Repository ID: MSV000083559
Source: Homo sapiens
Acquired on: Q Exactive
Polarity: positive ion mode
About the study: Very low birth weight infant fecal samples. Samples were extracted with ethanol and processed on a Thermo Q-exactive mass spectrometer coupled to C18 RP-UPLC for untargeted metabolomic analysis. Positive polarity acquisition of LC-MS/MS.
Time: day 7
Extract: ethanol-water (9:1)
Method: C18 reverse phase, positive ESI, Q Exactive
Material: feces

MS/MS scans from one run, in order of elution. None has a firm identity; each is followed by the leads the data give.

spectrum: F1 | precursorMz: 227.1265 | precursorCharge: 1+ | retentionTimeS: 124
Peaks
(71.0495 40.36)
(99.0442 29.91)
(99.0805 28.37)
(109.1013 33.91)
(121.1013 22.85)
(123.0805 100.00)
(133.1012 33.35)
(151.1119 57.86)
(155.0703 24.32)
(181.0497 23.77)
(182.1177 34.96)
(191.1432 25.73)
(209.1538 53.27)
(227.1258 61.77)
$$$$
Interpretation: Small ions: 133.1012 C10H13+, 109.1013 C8H13+, 71.0495 C4H7O+.

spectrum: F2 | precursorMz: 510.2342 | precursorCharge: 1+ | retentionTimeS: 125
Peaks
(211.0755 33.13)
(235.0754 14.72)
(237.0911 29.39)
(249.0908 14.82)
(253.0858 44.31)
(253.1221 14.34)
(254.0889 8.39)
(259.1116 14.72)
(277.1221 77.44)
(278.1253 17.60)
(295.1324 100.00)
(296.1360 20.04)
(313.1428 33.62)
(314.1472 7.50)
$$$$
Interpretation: Likely formula C25H32O10 ([M+NH4]+, ion C25H36NO10+). (p = 1.00).
Assigned peaks: 211.0755 C14H11O2+; 235.0754 C16H11O2+; 237.0911 C16H13O2+; 249.0908 C17H13O2+; 253.0858 C16H13O3+; 253.1221 C17H17O2+; 259.1116 C19H15O+; 277.1221 C19H17O2+; 313.1428 C19H21O4+

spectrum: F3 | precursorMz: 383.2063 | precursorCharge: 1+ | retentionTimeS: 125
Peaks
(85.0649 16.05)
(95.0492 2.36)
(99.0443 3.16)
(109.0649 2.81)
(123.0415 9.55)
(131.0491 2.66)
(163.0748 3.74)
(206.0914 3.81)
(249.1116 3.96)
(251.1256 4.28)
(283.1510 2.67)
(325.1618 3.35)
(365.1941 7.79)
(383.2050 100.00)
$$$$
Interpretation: Best ion formula, uncertain: C18H32NaO7+. A better scan would help confirm this. (p = 0.62).
Assigned peaks: 85.0649 C5H9O+; 95.0492 C6H7O+; 99.0443 C5H7O2+; 109.0649 C7H9O+; 123.0415 C5H8NaO2+; 131.0491 C9H7O+; 163.0748 C10H11O2+; 251.1256 C12H20NaO4+; 283.1510 C13H24NaO5+; 325.1618 C15H26NaO6+ (loss of C3H6O); 365.1941 C18H30NaO6+ (loss of H2O); 383.2050 precursor

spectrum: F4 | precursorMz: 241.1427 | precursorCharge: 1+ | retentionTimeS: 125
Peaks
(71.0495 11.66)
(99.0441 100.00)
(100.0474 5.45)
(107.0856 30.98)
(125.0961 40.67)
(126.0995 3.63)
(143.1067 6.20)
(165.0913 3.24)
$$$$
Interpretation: Likely formula C13H20O4 ([M+H]+, ion C13H21O4+). (p = 0.86).
Ranked candidates for C13H20O4 [M+H]+: 0.13 6,6-dimethylundecane-2,5,7,10-tetrone, CC(=O)CCC(=O)C(C)(C)C(=O)CCC(C)=O (in silico); 0.08 tridecane-2,5,9,12-tetrone, CC(=O)CCC(=O)CCCC(=O)CCC(C)=O; 0.03 CC12CCC3(OO1)C(C)(C)CCC(=O)C3(C)O2; 0.76 other
Assigned peaks: 71.0495 C4H7O+; 99.0441 C5H7O2+; 107.0856 C8H11+; 125.0961 C8H13O+; 143.1067 C8H15O2+ (loss of C5H6O2)

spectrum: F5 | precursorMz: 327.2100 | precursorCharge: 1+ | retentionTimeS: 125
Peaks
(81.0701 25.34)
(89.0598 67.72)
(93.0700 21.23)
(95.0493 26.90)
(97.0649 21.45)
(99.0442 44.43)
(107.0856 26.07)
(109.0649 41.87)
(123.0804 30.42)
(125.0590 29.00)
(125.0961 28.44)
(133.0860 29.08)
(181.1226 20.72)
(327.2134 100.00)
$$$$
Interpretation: Small ions: 107.0856 C8H11+, 93.0700 C7H9+, 89.0598 C4H9O2+, 81.0701 C6H9+. Often a marker: 89.0598 (polyethylene glycol unit); isomers are possible.

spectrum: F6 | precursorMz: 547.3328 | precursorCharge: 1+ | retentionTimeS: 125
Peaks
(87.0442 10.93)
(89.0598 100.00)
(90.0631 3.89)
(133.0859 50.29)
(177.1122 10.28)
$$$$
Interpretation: Likely dodecaethylene glycol, OCCOCCOCCOCCOCCOCCOCCOCCOCCOCCOCCOCCO (C24H50O13, [M+H]+). Likely class: Organooxygen compounds. (p = 0.84).
Ranked candidates for C24H50O13 [M+H]+: 0.84 dodecaethylene glycol, OCCOCCOCCOCCOCCOCCOCCOCCOCCOCCOCCOCCO; 0.16 other
Assigned peaks: 87.0442 C4H7O2+; 89.0598 C4H9O2+ from *CCOCCO; 133.0859 C6H13O3+ from *CCOCCOCCO; 177.1122 C8H17O4+ from *CCOCCOCCOCCO

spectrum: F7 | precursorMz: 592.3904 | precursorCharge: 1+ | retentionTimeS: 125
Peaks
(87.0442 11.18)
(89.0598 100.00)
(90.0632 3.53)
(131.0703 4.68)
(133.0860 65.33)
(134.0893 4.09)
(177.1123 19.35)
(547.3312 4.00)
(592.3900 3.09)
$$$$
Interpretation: Likely formula C26H54O13 ([M+NH4]+, ion C26H58NO13+). Likely class: Organooxygen compounds. (p = 0.77).
Ranked candidates for C26H54O13 [M+NH4]+: 0.43 CCOCCOCCOCCOCCOCCOCCOCCOCCOCCOCCOCCOCCO; 0.05 OCCOCCOCCOCCOCCOCCCCOCCOCCOCCOCCOCCOCCO; 0.52 other
Assigned peaks: 87.0442 C4H7O2+; 89.0598 C4H9O2+; 131.0703 C6H11O3+; 133.0860 C6H13O3+; 177.1123 C8H17O4+; 547.3312 C24H51O13+ (loss of C2H7N); 592.3900 precursor

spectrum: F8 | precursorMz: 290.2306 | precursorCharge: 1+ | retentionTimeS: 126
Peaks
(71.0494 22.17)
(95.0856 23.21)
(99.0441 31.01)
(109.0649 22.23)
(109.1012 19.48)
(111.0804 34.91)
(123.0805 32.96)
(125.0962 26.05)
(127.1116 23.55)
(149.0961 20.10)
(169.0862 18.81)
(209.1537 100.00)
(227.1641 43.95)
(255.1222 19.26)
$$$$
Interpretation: Likely formula C15H28O4 ([M+NH4]+, ion C15H32NO4+). (p = 0.81).
Assigned peaks: 71.0494 C4H7O+; 95.0856 C7H11+; 99.0441 C5H7O2+; 109.0649 C7H9O+; 109.1012 C8H13+; 111.0804 C7H11O+; 123.0805 C8H11O+; 125.0962 C8H13O+; 127.1116 C8H15O+; 149.0961 C10H13O+; 209.1537 C13H21O2+ (loss of C2H11NO2); 227.1641 C13H23O3+ (loss of C2H9NO)

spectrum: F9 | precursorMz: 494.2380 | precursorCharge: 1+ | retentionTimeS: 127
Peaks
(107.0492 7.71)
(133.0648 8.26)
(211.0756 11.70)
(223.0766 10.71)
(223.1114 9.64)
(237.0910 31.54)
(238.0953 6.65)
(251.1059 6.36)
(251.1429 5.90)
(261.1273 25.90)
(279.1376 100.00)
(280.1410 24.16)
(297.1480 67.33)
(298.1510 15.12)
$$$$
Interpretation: Composition C25H36NO9+; not identified further. (p = 1.00).
Assigned peaks: 107.0492 C7H7O+; 133.0648 C9H9O+; 211.0756 C14H11O2+; 223.0766 C15H11O2+; 223.1114 C16H15O+; 237.0910 C16H13O2+; 251.1059 C17H15O2+; 251.1429 C18H19O+; 261.1273 C19H17O+; 297.1480 C19H21O3+

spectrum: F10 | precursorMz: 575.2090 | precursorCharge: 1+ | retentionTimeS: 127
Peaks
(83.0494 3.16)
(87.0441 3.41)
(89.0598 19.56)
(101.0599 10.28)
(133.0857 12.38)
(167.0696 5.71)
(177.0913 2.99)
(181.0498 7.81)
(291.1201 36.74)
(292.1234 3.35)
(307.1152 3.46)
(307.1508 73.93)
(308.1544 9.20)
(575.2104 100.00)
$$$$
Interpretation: [M+Na]+ of C27H36O12; probably Lyoniside, COc1cc(C2c3c(cc(OC)c(O)c3OC)CC(CO)C2COC2OCC(O)C(O)C2O)cc(OC)c1O or a near isomer. (p = 0.79).
Ranked candidates for C27H36O12 [M+Na]+: 0.35 Lyoniside, COc1cc(C2c3c(cc(OC)c(O)c3OC)CC(CO)C2COC2OCC(O)C(O)C2O)cc(OC)c1O; 0.65 other
Assigned peaks: 83.0494 C5H7O+; 87.0441 C4H7O2+; 89.0598 C4H9O2+; 101.0599 C5H9O2+; 133.0857 C6H13O3+; 167.0696 C9H11O3+; 177.0913 C11H13O2+; 181.0498 C9H9O4+; 291.1201 C14H20NaO5+; 307.1152 C14H20NaO6+; 307.1508 C15H24NaO5+; 575.2104 precursor

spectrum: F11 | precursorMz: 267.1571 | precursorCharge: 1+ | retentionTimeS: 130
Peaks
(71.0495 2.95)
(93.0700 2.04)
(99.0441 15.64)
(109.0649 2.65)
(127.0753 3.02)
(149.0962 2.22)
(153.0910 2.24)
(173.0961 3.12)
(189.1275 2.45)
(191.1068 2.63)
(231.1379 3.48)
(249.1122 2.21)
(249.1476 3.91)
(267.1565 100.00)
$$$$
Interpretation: Precursor loses H2O to 249.1476. Small ions: 71.0495 C4H7O+. Formula candidates: C13H24NaO4+ (score 0.17, explains 86%).

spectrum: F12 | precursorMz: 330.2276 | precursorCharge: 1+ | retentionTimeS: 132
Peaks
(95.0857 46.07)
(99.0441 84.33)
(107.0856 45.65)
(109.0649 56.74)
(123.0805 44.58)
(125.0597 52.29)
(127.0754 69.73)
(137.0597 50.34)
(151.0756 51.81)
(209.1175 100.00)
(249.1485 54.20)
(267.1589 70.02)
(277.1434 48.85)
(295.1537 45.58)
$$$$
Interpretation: Likely formula C17H28O5 ([M+NH4]+, ion C17H32NO5+). (p = 0.82).
Ranked candidates for C17H28O5 [M+NH4]+: 0.22 Arteether, CCOC1OC2OC3(C)CCC4C(C)CCC(C1C)C24OO3; 0.78 other
Assigned peaks: 95.0857 C7H11+; 99.0441 C5H7O2+; 107.0856 C8H11+; 109.0649 C7H9O+; 123.0805 C8H11O+; 125.0597 C7H9O2+; 127.0754 C7H11O2+; 137.0597 C8H9O2+; 151.0756 C9H11O2+; 249.1485 C15H21O3+ (loss of C2H11NO2); 267.1589 C15H23O4+ (loss of C2H9NO)

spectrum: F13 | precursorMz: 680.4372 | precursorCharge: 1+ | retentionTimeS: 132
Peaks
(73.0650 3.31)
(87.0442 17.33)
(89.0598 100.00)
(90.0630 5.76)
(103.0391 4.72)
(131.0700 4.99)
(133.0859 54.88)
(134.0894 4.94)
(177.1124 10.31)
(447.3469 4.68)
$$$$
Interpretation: Likely formula C30H62O15 ([M+NH4]+, ion C30H66NO15+). Likely class: Organooxygen compounds. (p = 0.87).
Ranked candidates for C30H62O15 [M+NH4]+: 0.43 CCOCCOCCOCCOCCOCCOCCOCCOCCOCCOCCOCCOCCOCCOCCO; 0.17 OCCOCCOCCOCCOCCOCCOCCCCOCCOCCOCCOCCOCCOCCOCCO; 0.40 other
Assigned peaks: 87.0442 C4H7O2+; 89.0598 C4H9O2+; 103.0391 C4H7O3+; 131.0700 C6H11O3+; 133.0859 C6H13O3+; 177.1124 C8H17O4+

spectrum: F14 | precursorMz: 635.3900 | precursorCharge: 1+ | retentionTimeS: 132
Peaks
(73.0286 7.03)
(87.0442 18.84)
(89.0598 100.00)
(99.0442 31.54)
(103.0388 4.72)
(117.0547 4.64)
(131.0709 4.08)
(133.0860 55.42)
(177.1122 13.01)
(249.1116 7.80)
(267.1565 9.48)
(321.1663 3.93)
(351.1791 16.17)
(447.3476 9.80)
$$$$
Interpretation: Best ion formula, uncertain: C34H55N2O9+. (p = 0.51).
Assigned peaks: 73.0286 C3H5O2+; 87.0442 C4H7O2+; 99.0442 C5H7O2+; 103.0388 C4H7O3+; 117.0547 C5H9O3+; 131.0709 C6H11O3+; 249.1116 C14H17O4+; 267.1565 C10H23N2O6+; 351.1791 C19H27O6+; 447.3476 C28H47O4+

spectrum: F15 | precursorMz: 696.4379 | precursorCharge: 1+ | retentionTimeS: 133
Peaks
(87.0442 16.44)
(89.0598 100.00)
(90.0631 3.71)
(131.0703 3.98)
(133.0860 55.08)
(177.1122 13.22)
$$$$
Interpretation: Likely HO-PEG15-OH, OCCOCCOCCOCCOCCOCCOCCOCCOCCOCCOCCOCCOCCOCCOCCO (C30H62O16, [M+NH4]+). Likely class: Organooxygen compounds. (p = 0.89).
Ranked candidates for C30H62O16 [M+NH4]+: 0.89 HO-PEG15-OH, OCCOCCOCCOCCOCCOCCOCCOCCOCCOCCOCCOCCOCCOCCOCCO; 0.11 other
Assigned peaks: 87.0442 C4H7O2+; 89.0598 C4H9O2+ from *CCOCCO; 133.0860 C6H13O3+ from *CCOCCOCCO; 177.1122 C8H17O4+ from *CCOCCOCCOCCO
